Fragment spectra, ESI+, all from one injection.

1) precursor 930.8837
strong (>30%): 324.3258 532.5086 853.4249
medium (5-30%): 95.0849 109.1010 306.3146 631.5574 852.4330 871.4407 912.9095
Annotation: Tentative composition C60H116NO5+. This ion alone may not settle the call. RT 1865 s.
Fragment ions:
532.5086: C35H66NO2+
324.3258: C21H42NO+
306.3146: C21H40N+
109.1010: C8H13+
95.0849: C7H11+

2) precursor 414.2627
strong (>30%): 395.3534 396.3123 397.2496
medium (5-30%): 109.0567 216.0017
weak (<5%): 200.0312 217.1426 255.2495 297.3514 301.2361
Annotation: The ion is C25H36NO4+. A better scan would help confirm this. Some main peaks are unassigned, so the spectrum may be mixed. RT 1867 s.

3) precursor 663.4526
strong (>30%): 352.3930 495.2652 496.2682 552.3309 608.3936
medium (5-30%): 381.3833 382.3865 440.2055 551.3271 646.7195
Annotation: The ion is C42H64O4P+. RT 1868 s.

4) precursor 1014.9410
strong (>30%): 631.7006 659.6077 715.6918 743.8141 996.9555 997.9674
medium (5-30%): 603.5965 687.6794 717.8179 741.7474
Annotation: Tentative composition C65H124NO6+. RT 1872 s.

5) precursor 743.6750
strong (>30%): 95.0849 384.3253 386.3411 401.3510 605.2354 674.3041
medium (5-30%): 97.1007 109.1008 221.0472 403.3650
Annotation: By mass alone: 109.1008 C8H13+, 97.1007 C7H13+, 95.0849 C7H11+. No confident formula. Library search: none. RT 1875 s.

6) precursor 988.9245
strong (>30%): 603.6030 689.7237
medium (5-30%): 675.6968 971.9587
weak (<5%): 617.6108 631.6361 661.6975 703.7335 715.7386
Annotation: The ion is C63H122NO6+. A better scan would help confirm this. RT 1877 s.

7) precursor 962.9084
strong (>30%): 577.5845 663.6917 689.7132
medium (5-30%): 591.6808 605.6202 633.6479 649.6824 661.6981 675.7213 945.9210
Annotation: C61H120NO6+; most likely C61H116O6 as [M+NH4]+. No structure assigned. RT 1878 s.

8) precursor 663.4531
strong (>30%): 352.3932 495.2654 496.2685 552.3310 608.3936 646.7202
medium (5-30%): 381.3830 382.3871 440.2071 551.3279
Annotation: The ion is C42H64O4P+. RT 1880 s.

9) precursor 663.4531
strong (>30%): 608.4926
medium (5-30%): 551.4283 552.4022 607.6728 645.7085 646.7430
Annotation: The ion is C42H64O4P+. A better scan would help confirm this. Some main peaks are unassigned, so the spectrum may be mixed. RT 1881 s.

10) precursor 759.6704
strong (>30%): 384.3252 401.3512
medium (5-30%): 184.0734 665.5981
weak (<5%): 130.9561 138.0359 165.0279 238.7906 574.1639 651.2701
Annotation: Ranked ion formulas (unconfirmed): C44H92N2O5P+, score 0.17. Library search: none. RT 1881 s.

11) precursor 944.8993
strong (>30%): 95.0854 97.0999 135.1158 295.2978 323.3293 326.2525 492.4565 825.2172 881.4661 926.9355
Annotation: Tentative composition C61H118NO5+. A better scan would help confirm this. RT 1883 s.
Fragment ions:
492.4565: C35H58N+
323.3293: C22H43O+
295.2978: C20H39O+
135.1158: C10H15+
97.0999: C7H13+
95.0854: C7H11+

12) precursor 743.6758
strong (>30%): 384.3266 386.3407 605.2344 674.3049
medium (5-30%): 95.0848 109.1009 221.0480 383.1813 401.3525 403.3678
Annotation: By mass alone: 109.1009 C8H13+, 95.0848 C7H11+. No confident formula. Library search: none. RT 1885 s.

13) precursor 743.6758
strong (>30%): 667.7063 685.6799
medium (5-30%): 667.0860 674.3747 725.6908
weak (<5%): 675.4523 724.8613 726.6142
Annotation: Ranked ion formulas (unconfirmed): C44H92N2O4P+, score 0.15. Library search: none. RT 1885 s.

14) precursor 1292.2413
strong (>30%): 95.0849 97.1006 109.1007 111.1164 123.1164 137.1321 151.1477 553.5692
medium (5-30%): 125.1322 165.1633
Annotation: By mass alone: 165.1633 C12H21+, 151.1477 C11H19+, 137.1321 C10H17+, 125.1322 C9H17+, 123.1164 C9H15+, 111.1164 C8H15+, 109.1007 C8H13+, 97.1006 C7H13+, 95.0849 C7H11+. No confident formula. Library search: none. RT 1892 s.

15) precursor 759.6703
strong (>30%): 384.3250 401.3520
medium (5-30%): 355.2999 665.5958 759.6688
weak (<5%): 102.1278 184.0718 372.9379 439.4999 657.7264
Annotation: Ranked ion formulas (unconfirmed): C44H92N2O5P+, score 0.17. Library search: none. RT 1892 s.

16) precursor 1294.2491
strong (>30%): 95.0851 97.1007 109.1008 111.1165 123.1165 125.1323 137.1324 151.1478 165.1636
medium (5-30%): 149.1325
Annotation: By mass alone: 165.1636 C12H21+, 151.1478 C11H19+, 149.1325 C11H17+, 137.1324 C10H17+, 125.1323 C9H17+, 123.1165 C9H15+, 111.1165 C8H15+, 109.1008 C8H13+, 97.1007 C7H13+, 95.0851 C7H11+. No confident formula. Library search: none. RT 1893 s.

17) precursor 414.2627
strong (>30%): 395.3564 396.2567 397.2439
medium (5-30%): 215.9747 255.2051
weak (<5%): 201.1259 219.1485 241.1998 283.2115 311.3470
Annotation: Tentative composition C25H36NO4+. A better scan would help confirm this. RT 1897 s.

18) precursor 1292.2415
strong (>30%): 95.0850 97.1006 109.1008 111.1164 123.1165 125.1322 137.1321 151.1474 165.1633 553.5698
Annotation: By mass alone: 165.1633 C12H21+, 151.1474 C11H19+, 137.1321 C10H17+, 125.1322 C9H17+, 123.1165 C9H15+, 111.1164 C8H15+, 109.1008 C8H13+, 97.1006 C7H13+, 95.0850 C7H11+. No confident formula. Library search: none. RT 1900 s.

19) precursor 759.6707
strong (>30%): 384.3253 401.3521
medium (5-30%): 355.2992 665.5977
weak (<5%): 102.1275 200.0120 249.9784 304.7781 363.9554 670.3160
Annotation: Ranked ion formulas (unconfirmed): C44H92N2O5P+, score 0.21. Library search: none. RT 1901 s.

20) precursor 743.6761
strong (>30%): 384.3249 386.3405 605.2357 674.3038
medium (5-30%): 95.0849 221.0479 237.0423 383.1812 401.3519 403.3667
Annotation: Tentative composition C49H88N2NaO+. A better scan would help confirm this. RT 1905 s.

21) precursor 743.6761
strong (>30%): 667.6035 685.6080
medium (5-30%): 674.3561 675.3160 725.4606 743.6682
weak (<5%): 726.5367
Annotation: Tentative composition C49H88N2NaO+. A better scan would help confirm this. RT 1906 s.
Fragment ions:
743.6682: precursor
685.6080: C46H80NNaO+•

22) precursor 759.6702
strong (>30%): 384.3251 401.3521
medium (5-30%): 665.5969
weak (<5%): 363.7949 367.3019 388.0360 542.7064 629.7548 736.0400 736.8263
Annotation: Ranked ion formulas (unconfirmed): C44H92N2O5P+, score 0.11. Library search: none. RT 1909 s.

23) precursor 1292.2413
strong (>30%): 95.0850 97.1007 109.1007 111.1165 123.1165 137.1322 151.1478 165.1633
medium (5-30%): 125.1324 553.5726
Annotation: By mass alone: 165.1633 C12H21+, 151.1478 C11H19+, 137.1322 C10H17+, 125.1324 C9H17+, 123.1165 C9H15+, 111.1165 C8H15+, 109.1007 C8H13+, 97.1007 C7H13+, 95.0850 C7H11+. No confident formula. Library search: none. RT 1910 s.

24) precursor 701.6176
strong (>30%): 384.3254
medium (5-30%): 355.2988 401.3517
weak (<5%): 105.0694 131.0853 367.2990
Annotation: Tentatively CCCCCCC(O)CCCCCCCCCCC(=O)NCc1cccc(CNC(=O)CCCCCCCCCCC(O)CCCCCC)c1 or a related isomer (C44H80N2O4, [M+H]+). RT 1911 s.
Chance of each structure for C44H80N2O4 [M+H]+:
CCCCCCC(O)CCCCCCCCCCC(=O)NCc1cccc(CNC(=O)CCCCCCCCCCC(O)CCCCCC)c1 (53%)
none of these (47%)
Fragment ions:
401.3517: C26H45N2O+
384.3254: C26H42NO+
355.2988: C25H39O+

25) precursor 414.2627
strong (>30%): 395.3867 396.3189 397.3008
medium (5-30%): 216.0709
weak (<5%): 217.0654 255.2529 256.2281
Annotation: The ion is C25H36NO4+. A better scan would help confirm this. Some main peaks are unassigned, so the spectrum may be mixed. RT 1914 s.

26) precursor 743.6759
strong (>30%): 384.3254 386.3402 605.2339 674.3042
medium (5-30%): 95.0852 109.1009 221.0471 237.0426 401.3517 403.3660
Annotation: Tentative composition C49H88N2NaO+. A better scan would help confirm this. RT 1915 s.
Fragment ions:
401.3517: C26H45N2O+
386.3402: C26H44NO+
384.3254: C26H42NO+
109.1009: C8H13+
95.0852: C7H11+

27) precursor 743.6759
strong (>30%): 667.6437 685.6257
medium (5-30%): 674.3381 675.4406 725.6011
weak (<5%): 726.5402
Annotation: Tentative composition C49H88N2NaO+. A better scan would help confirm this. RT 1915 s.
Fragment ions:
685.6257: C47H82NaO+ (loss of C2H6N2)
667.6437: C43H84N2NaO+ (loss of C6H4)

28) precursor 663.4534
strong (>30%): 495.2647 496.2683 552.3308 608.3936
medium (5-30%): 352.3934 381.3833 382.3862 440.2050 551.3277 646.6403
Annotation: The ion is C42H64O4P+. RT 1916 s.

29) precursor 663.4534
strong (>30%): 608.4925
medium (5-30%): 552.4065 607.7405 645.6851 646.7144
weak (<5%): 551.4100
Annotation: The ion is C42H64O4P+. A better scan would help confirm this. Some main peaks are unassigned, so the spectrum may be mixed. RT 1917 s.

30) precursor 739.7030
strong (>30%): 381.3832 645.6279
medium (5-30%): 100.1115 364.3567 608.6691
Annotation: Ranked ion formulas (unconfirmed): C49H91N2O2+, score 0.67. Assuming C49H91N2O2+: fragment formulas: 645.6279 C42H81N2O2+, 608.6691 C41H86NO+, 381.3832 C24H49N2O+, 364.3567 C24H46NO+, 100.1115 C6H14N+. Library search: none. RT 1917 s.

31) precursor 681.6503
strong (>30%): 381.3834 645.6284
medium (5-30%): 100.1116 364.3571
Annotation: Tentatively CCCCCCC(O)CCCCCCCCCCC(=O)NCCCCCCNC(=O)CCCCCCCCCCC(O)CCCCCC or a related isomer (C42H84N2O4, [M+H]+). Likely class: Fatty Acyls. RT 1917 s.
Chance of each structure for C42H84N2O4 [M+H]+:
CCCCCCC(O)CCCCCCCCCCC(=O)NCCCCCCNC(=O)CCCCCCCCCCC(O)CCCCCC (58%)
none of these (42%)
Fragment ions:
645.6284: C42H81N2O2+ (loss of 2 H2O)
381.3834: C24H49N2O+
364.3571: C24H46NO+
100.1116: C6H14N+

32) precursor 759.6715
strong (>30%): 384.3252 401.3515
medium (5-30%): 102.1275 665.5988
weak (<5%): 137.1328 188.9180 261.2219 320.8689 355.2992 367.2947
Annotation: By mass alone: 102.1275 C6H16N+. Ranked ion formulas (unconfirmed): C44H92N2O5P+, score 0.23. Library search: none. RT 1918 s.

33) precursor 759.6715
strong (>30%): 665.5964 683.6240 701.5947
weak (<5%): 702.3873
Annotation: Ranked ion formulas (unconfirmed): C51H87N2O2+, score 0.14. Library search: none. RT 1919 s.

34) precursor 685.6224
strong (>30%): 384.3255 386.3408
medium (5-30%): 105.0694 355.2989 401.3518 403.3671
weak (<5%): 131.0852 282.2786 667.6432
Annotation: Tentative composition C44H81N2O3+. RT 1919 s.
Chance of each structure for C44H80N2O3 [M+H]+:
CCCCCCCCCCCCCCCCCC(=O)NCc1cccc(CNC(=O)CCCCCCCCCCC(O)CCCCCC)c1 (15%)
CCCCCCCCCCCCCCCCCC(=O)NCc1ccc(CNC(=O)CCCCCCCCCCC(O)CCCCCC)cc1 (in silico) (4%)
none of these (81%)
Fragment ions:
403.3671: C26H47N2O+
401.3518: C26H45N2O+
386.3408: C26H44NO+
384.3255: C26H42NO+
355.2989: C25H39O+
105.0694: C8H9+

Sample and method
Source given for the study: soil microbial community
Mass spectrometer: LTQ Orbitrap Velos Pro
Treatment: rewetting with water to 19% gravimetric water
Time: 20 min after wet-up
Material: arid grassland soil
Method: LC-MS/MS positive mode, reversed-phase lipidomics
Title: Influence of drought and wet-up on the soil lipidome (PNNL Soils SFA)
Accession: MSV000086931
